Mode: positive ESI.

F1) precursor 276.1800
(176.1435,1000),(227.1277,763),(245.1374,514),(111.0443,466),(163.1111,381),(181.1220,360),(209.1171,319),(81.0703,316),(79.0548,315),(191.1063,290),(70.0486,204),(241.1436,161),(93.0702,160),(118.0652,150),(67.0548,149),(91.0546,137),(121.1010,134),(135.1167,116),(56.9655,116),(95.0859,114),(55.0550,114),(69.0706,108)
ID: Tentative composition C13H26NO5+. This scan alone may not settle the call. Elutes at 4.8 min.
Annotated peaks: 245.1374 = C12H21O5+ (CH5N lost); 241.1436 = C13H21O4+ (H2O + NH3 lost); 227.1277 = C12H19O4+ (CH7NO lost); 209.1171 = C12H17O3+ (CH9NO2 lost); 191.1063 = C12H15O2+ (CH11NO3 lost); 181.1220 = C11H17O2+ (C2H9NO3 lost); 176.1435 = C12H18N+; 163.1111 = C11H15O+; 135.1167 = C10H15+; 121.1010 = C9H13+; 118.0652 = C8H8N+; 111.0443 = C6H7O2+; 95.0859 = C7H11+; 93.0702 = C7H9+; 91.0546 = C7H7+; 81.0703 = C6H9+; 79.0548 = C6H7+; 69.0706 = C5H9+; 67.0548 = C5H7+; 55.0550 = C4H7+

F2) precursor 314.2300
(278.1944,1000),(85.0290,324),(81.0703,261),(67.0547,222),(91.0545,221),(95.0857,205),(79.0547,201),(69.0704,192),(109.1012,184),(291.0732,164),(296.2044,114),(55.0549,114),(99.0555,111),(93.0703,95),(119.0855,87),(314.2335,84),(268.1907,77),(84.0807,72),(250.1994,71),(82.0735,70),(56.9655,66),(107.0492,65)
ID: Tentative composition C17H32NO4+. This scan alone may not settle the call. Elutes at 4.8 min.
Annotated peaks: 314.2335 = precursor; 268.1907 = C15H26NO3+ (C2H6O lost); 119.0855 = C9H11+; 109.1012 = C8H13+; 107.0492 = C7H7O+; 95.0857 = C7H11+; 93.0703 = C7H9+; 91.0545 = C7H7+; 85.0290 = C4H5O2+; 84.0807 = C5H10N+; 81.0703 = C6H9+; 79.0547 = C6H7+; 69.0704 = C5H9+; 67.0547 = C5H7+; 55.0549 = C4H7+

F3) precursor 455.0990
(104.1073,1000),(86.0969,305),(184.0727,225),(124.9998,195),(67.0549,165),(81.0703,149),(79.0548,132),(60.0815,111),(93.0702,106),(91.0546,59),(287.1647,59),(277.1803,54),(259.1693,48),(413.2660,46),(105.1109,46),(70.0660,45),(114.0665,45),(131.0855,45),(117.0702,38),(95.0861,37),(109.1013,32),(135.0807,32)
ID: Small ions: 104.1073 C5H14NO+, 93.0702 C7H9+, 91.0546 C7H7+, 86.0969 C5H12N+, 81.0703 C6H9+, 79.0548 C6H7+, 67.0549 C5H7+, 60.0815 C3H10N+. Possible markers: 104.1073 (choline). Elutes at 4.8 min.

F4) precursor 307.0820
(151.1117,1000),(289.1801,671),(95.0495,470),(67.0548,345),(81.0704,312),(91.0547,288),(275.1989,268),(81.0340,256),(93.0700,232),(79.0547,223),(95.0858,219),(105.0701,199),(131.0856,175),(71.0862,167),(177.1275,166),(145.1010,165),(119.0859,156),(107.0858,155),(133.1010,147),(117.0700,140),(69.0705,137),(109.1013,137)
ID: Tentative composition C15H15O7+. This spectrum alone may not be enough to confirm it. Elutes at 4.8 min.
Annotated peaks: 145.1010 = C11H13+; 131.0856 = C10H11+; 119.0859 = C9H11+; 117.0700 = C9H9+; 107.0858 = C8H11+; 105.0701 = C8H9+; 95.0858 = C7H11+; 95.0495 = C6H7O+; 93.0700 = C7H9+; 91.0547 = C7H7+; 81.0704 = C6H9+; 81.0340 = C5H5O+; 79.0547 = C6H7+; 69.0705 = C5H9+; 67.0548 = C5H7+

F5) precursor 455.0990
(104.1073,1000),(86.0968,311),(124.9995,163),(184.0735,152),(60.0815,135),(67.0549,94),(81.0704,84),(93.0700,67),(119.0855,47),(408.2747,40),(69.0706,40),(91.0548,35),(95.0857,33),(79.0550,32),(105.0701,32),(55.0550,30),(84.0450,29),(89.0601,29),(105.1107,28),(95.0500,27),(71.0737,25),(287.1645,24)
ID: Small ions: 104.1073 C5H14NO+, 93.0700 C7H9+, 86.0968 C5H12N+, 81.0704 C6H9+, 67.0549 C5H7+, 60.0815 C3H10N+. Possible markers: 104.1073 (choline). Elutes at 4.8 min.

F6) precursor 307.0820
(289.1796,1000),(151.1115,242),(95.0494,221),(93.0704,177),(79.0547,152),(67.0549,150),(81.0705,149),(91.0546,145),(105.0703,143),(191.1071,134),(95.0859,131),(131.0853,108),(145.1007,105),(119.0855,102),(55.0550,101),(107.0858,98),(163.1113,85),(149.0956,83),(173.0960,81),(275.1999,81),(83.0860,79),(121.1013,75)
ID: Small ions: 121.1013 C9H13+, 107.0858 C8H11+, 105.0703 C8H9+, 95.0859 C7H11+, 93.0704 C7H9+, 91.0546 C7H7+, 83.0860 C6H11+, 81.0705 C6H9+, 79.0547 C6H7+, 67.0549 C5H7+, 55.0550 C4H7+. Elutes at 4.8 min.

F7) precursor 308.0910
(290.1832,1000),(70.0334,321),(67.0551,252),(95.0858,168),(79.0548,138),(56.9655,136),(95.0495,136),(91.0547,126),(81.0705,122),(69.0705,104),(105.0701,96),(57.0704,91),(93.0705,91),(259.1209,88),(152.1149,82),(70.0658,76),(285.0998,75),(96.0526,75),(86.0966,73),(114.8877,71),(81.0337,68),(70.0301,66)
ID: Small ions: 105.0701 C8H9+, 95.0858 C7H11+, 93.0705 C7H9+, 91.0547 C7H7+, 86.0966 C5H12N+, 81.0705 C6H9+, 79.0548 C6H7+, 70.0658 C4H8N+, 70.0301 C3H4NO+, 69.0705 C5H9+, 67.0551 C5H7+, 57.0704 C4H9+. Elutes at 4.8 min.

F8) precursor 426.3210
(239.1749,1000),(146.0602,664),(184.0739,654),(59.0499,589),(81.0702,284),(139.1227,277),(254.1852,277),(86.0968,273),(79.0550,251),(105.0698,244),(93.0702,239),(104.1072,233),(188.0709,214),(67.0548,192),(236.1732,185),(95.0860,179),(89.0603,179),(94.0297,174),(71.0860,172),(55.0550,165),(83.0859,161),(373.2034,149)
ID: Small ions: 104.1072 C5H14NO+, 95.0860 C7H11+, 93.0702 C7H9+, 89.0603 C4H9O2+, 86.0968 C5H12N+, 83.0859 C6H11+, 81.0702 C6H9+, 79.0550 C6H7+, 71.0860 C5H11+, 67.0548 C5H7+, 59.0499 C3H7O+, 55.0550 C4H7+. Possible markers: 104.1072 (choline), 89.0603 (polyethylene glycol unit). Elutes at 4.8 min.

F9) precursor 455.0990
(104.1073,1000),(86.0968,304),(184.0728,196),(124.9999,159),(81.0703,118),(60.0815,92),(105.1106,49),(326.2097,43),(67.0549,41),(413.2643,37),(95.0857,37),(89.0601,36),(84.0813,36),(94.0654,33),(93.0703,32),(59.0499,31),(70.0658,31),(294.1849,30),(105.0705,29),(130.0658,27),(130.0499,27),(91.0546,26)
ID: Small ions: 104.1073 C5H14NO+, 86.0968 C5H12N+, 81.0703 C6H9+, 60.0815 C3H10N+. Possible markers: 104.1073 (choline). Elutes at 4.8 min.

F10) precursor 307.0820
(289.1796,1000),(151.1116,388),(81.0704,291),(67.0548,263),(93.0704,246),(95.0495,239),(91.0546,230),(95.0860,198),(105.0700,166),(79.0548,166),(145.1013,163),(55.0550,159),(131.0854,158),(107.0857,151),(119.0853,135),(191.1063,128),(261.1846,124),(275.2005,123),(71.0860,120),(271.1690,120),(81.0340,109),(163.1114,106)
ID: Small ions: 145.1013 C11H13+, 107.0857 C8H11+, 105.0700 C8H9+, 95.0860 C7H11+, 93.0704 C7H9+, 91.0546 C7H7+, 81.0704 C6H9+, 79.0548 C6H7+, 71.0860 C5H11+, 67.0548 C5H7+, 55.0550 C4H7+. Possible markers: 91.0546 (benzyl or tropylium). Elutes at 4.8 min.

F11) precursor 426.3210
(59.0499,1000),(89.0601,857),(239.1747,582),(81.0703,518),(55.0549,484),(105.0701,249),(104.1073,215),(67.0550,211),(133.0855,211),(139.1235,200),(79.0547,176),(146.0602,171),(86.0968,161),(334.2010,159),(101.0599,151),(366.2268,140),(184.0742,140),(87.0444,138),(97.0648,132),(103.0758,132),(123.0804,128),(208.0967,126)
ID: Tentative composition C24H44NO5+. Elutes at 4.9 min.
Annotated peaks: 208.0967 = C11H14NO3+; 123.0804 = C8H11O+; 105.0701 = C8H9+; 103.0758 = C5H11O2+; 101.0599 = C5H9O2+; 97.0648 = C6H9O+; 87.0444 = C4H7O2+; 81.0703 = C6H9+; 79.0547 = C6H7+; 67.0550 = C5H7+; 59.0499 = C3H7O+; 55.0549 = C4H7+

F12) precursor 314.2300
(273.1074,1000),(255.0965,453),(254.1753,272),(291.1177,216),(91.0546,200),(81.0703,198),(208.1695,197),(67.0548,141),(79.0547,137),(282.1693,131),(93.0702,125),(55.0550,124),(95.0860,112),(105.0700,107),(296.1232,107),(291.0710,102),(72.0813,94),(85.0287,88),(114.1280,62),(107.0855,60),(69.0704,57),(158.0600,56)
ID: Tentative composition C17H32NO4+. This scan alone may not settle the call. Much of the strong signal is not assigned to this ion. Elutes at 4.9 min.

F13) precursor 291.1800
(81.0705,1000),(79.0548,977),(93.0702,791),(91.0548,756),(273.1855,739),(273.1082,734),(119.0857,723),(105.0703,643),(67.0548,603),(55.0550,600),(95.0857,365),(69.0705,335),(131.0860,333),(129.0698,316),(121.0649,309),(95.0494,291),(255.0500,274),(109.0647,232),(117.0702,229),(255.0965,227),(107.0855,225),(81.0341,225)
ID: Tentative composition C14H27O6+. Elutes at 4.9 min.
Annotated peaks: 131.0860 = C10H11+; 129.0698 = C10H9+; 121.0649 = C8H9O+; 119.0857 = C9H11+; 117.0702 = C9H9+; 109.0647 = C7H9O+; 107.0855 = C8H11+; 105.0703 = C8H9+; 95.0857 = C7H11+; 95.0494 = C6H7O+; 93.0702 = C7H9+; 91.0548 = C7H7+; 81.0705 = C6H9+; 81.0341 = C5H5O+; 79.0548 = C6H7+; 69.0705 = C5H9+; 67.0548 = C5H7+; 55.0550 = C4H7+

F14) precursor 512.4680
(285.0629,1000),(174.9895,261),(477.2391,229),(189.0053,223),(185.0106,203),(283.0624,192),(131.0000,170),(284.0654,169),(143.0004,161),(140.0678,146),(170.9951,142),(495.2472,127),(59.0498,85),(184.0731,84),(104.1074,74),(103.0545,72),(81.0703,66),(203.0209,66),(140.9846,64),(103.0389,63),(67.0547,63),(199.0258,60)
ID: Small ions: 104.1074 C5H14NO+, 103.0545 C8H7+, 103.0389 C4H7O3+, 81.0703 C6H9+, 67.0547 C5H7+, 59.0498 C3H7O+. Elutes at 4.9 min.

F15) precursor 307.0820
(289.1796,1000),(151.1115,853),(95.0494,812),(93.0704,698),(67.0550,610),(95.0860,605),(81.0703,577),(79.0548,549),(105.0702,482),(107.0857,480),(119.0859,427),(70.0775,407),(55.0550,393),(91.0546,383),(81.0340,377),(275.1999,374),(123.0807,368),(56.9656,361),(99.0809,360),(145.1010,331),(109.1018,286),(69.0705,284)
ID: Tentative composition C15H15O7+. This spectrum alone may not be enough to confirm it. Elutes at 4.9 min.
Annotated peaks: 145.1010 = C11H13+; 123.0807 = C8H11O+; 119.0859 = C9H11+; 107.0857 = C8H11+; 105.0702 = C8H9+; 95.0860 = C7H11+; 95.0494 = C6H7O+; 93.0704 = C7H9+; 91.0546 = C7H7+; 81.0703 = C6H9+; 81.0340 = C5H5O+; 79.0548 = C6H7+; 69.0705 = C5H9+; 67.0550 = C5H7+; 55.0550 = C4H7+

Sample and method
Source: Papio
Mass spectrometer: Q Exactive
Preparation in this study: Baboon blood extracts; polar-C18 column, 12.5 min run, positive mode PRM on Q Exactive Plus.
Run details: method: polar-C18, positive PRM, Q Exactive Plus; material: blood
Title: Massive UTEP BB Pos PRM 04192019
